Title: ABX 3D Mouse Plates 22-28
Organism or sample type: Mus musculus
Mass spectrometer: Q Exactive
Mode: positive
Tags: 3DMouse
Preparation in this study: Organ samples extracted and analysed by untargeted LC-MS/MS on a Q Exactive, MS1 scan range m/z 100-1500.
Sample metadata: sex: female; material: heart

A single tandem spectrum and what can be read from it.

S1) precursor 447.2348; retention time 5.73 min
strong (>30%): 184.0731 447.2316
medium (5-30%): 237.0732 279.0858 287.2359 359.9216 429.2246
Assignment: Losses from the precursor: H2O to 429.2246. Tentative formulas, best first: C23H36NaO7+ (score 0.83, explains 88%). Top candidate: [M+Na]+ of C23H36O7. Under C23H36NaO7+: assigned ions: 429.2246 C23H34NaO6+, 287.2359 C20H31O+, 279.0858 C14H15O6+, 237.0732 C10H14NaO5+.
